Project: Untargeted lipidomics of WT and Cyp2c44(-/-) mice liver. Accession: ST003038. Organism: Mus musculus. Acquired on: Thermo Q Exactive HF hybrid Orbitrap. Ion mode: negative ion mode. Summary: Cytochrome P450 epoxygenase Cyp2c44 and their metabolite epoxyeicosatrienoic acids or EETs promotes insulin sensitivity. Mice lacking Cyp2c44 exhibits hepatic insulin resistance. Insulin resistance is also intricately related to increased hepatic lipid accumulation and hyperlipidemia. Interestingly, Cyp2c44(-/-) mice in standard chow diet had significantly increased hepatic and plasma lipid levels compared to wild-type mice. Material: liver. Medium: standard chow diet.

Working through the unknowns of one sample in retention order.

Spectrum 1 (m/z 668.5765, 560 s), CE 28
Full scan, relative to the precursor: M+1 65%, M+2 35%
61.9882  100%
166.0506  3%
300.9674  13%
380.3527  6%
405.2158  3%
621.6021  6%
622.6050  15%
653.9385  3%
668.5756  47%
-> Tentative formulas, best first: C41H79ClNO3-, score 0.28.

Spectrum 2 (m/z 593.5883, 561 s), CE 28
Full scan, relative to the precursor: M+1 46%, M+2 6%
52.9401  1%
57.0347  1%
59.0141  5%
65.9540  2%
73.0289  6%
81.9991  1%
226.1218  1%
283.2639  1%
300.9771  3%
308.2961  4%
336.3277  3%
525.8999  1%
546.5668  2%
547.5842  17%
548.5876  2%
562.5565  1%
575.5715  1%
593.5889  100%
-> Mass differences fit CH2O2 to 547.5842. Small ions: 59.0141 C2H3O2-, 57.0347 C3H5O-.

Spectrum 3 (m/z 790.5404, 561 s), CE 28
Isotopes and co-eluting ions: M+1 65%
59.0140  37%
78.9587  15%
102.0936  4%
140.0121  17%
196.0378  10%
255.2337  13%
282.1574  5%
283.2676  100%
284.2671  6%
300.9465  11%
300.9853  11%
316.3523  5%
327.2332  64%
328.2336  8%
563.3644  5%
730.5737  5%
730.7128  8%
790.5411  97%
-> Composition C45H77NO8P-; not identified further. Class: Glycerophospholipids.
Fragment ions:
  790.5411 = precursor
  327.2332 = C22H31O2-
  255.2337 = C16H31O2-
  196.0378 = C5H11NO5P-
  140.0121 = C2H7NO4P-
  78.9587 = O3P-
  59.0140 = C2H3O2-

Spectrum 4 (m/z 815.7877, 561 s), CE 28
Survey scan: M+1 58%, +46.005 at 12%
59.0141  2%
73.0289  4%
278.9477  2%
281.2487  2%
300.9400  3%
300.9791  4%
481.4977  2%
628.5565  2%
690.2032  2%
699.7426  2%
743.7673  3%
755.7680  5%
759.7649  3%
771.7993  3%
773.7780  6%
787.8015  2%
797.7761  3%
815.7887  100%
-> Tentative composition C54H103O4-.
Chance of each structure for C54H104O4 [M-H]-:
  36-[(Z)-octadec-9-enoyl]oxyhexatriacontanoic acid, CCCCCCCCC=CCCCCCCCC(=O)OCCCCCCCCCCCCCCCCCCCCCCCCCCCCCCCCCCCC(=O)O 9%
  other 91%
Fragment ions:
  815.7887 = precursor
  797.7761 = C54H101O3-
  773.7780 = C52H101O3-
  771.7993 = C53H103O2-
  755.7680 = C52H99O2-
  743.7673 = C51H99O2-
  699.7426 = C49H95O-
  281.2487 = C18H33O2-
  73.0289 = C3H5O2-
  59.0141 = C2H3O2-

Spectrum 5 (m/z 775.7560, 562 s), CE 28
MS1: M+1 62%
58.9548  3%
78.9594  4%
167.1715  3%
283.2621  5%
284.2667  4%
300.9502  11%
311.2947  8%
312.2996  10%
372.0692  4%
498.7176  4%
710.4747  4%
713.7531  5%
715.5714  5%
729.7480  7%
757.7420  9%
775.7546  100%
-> Tentative composition C51H99O4-.

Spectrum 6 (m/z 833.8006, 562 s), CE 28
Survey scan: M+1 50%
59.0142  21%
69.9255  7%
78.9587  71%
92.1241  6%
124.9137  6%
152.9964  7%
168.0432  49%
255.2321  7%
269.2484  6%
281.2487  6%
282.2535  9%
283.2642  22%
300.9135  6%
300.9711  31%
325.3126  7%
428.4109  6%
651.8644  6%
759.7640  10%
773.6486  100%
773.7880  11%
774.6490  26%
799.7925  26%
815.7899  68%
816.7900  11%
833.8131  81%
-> Mass differences fit H2O to 815.7899. Small ions: 59.0142 C2H3O2-.

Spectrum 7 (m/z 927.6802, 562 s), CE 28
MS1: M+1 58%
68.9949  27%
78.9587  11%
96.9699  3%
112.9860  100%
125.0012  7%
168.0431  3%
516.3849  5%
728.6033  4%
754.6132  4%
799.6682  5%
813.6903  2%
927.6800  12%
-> Tentative composition C49H97N2NaO10P-. Another ion of the same compound would help confirm this.
Fragment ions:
  927.6800 = precursor
  516.3849 = C28H55NO5P-
  112.9860 = C2H2NaO4-
  78.9587 = O3P-

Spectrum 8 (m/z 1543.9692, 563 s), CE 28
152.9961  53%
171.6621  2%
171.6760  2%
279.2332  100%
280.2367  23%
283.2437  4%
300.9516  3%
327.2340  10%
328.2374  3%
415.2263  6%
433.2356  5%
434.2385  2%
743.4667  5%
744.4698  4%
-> Ion C89H141O17P2-, likely [M-H]- of C89H142O17P2; structure open. Class: Glycerophospholipids.
Fragment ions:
  433.2356 = C21H38O7P-
  415.2263 = C21H36O6P-
  327.2340 = C22H31O2-
  283.2437 = C21H31-
  279.2332 = C18H31O2-
  152.9961 = C3H6O5P-

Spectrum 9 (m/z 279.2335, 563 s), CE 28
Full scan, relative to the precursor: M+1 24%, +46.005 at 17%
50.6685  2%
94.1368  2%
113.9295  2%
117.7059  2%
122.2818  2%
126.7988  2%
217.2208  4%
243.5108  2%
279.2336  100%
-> Tentative composition C18H31O2-. This scan alone may not settle the call.

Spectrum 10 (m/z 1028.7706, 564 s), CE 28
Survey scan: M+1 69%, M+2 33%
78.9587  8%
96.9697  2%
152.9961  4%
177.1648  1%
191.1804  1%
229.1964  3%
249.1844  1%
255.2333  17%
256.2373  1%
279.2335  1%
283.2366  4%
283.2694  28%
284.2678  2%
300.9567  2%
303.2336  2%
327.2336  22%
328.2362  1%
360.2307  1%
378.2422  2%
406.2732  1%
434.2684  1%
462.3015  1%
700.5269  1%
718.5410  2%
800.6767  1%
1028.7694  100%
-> Composition C61H107NO9P-; not identified further. Class: Glycerophospholipids.
Fragment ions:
  1028.7694 = precursor
  434.2684 = C21H41NO6P-
  406.2732 = C20H41NO5P-
  378.2422 = C18H37NO5P-
  327.2336 = C22H31O2-
  303.2336 = C20H31O2-
  255.2333 = C16H31O2-
  229.1964 = C17H25-
  152.9961 = C3H6O5P-
  96.9697 = H2O4P-
  78.9587 = O3P-

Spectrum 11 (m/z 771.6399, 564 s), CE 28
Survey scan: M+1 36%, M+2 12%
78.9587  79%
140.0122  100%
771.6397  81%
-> Ion C44H88N2O6P-, likely [M-H]- of C44H89N2O6P; structure open. Class: Organic phosphoric acids and derivatives.
Fragment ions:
  771.6397 = precursor
  140.0122 = C2H7NO4P-
  78.9587 = O3P-

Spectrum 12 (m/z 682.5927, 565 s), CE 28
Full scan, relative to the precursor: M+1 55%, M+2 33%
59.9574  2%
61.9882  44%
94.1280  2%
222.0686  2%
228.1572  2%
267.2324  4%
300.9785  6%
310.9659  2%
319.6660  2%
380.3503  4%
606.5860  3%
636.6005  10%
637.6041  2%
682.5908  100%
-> Likely inorganic or metal-containing ion. This scan alone may not settle the call.

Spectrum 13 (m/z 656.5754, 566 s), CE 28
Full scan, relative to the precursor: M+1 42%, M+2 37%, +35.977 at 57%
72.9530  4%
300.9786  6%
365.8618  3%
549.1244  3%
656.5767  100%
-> Likely inorganic or metal-containing ion.

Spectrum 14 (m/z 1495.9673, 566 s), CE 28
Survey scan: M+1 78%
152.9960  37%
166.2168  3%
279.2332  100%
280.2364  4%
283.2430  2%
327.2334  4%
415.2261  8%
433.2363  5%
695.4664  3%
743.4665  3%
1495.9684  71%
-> Ion C85H141O17P2-, likely [M-H]- of C85H142O17P2; structure open. Class: Glycerophospholipids.
Fragment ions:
  1495.9684 = precursor
  433.2363 = C21H38O7P-
  415.2261 = C21H36O6P-
  327.2334 = C22H31O2-
  279.2332 = C18H31O2-
  152.9960 = C3H6O5P-

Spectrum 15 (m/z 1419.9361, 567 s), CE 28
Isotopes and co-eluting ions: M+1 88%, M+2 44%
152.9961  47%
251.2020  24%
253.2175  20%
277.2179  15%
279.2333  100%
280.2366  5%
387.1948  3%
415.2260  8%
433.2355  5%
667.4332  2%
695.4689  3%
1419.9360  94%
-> Ion C79H137O17P2-, likely [M-H]- of C79H138O17P2; structure open. Class: Glycerophospholipids.
Fragment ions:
  1419.9360 = precursor
  433.2355 = C21H38O7P-
  415.2260 = C21H36O6P-
  279.2333 = C18H31O2-
  277.2179 = C18H29O2-
  253.2175 = C16H29O2-
  251.2020 = C16H27O2-
  152.9961 = C3H6O5P-

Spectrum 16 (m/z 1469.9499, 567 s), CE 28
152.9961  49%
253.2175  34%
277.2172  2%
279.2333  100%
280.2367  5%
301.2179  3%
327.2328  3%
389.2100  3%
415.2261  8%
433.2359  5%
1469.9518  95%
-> A weak lead: CL 74:11, C83H140O17P2, [M-H]-.
Fragment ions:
  1469.9518 = precursor
  433.2359 = C21H38O7P-
  415.2261 = C21H36O6P-
  279.2333 = C18H31O2-
  253.2175 = C16H29O2-
  152.9961 = C3H6O5P-

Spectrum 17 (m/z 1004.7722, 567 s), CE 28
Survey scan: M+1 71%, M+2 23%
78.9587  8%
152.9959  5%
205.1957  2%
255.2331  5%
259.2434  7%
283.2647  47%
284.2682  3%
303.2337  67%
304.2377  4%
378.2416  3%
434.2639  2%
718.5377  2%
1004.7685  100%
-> Ion C59H107NO9P-, likely [M-H]- of C59H108NO9P; structure open. Class: Glycerophospholipids.
Chance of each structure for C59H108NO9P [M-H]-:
  CCC=CCC=CCC=CCC=CCCCCCCC(=O)OC(COC(=O)CCCCCCCCCCCCCCCCC)COP(=O)(O)OCCNC(=O)CCCCCCCCCCCCCCC 30%
  CCC=CCC=CCC=CCC=CCCCCCCC(=O)OCC(COP(=O)(O)OCCNC(=O)CCCCCCCCCCCCCCC)OC(=O)CCCCCCCCCCCCCCCCC 10%
  other 60%
Fragment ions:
  1004.7685 = precursor
  378.2416 = C18H37NO5P-
  303.2337 = C20H31O2-
  283.2647 = C18H35O2-
  259.2434 = C19H31-
  255.2331 = C16H31O2-
  152.9959 = C3H6O5P-
  78.9587 = O3P-

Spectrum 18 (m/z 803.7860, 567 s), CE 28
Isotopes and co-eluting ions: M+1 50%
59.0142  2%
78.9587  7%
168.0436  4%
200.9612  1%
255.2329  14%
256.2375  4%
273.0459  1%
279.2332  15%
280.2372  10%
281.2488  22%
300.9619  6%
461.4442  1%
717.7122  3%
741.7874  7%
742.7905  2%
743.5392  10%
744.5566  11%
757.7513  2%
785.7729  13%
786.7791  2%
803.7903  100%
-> Ion C53H103O4-, likely [M-H]- of C53H104O4; structure open.

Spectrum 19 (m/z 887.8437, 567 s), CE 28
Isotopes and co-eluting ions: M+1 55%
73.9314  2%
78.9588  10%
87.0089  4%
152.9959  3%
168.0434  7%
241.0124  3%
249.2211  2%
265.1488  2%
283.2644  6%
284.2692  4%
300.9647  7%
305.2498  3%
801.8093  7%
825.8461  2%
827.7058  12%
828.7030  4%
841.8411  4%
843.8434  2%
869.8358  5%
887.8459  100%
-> Mass differences fit H2O to 869.8358. Small ions: 87.0089 C3H3O3-.
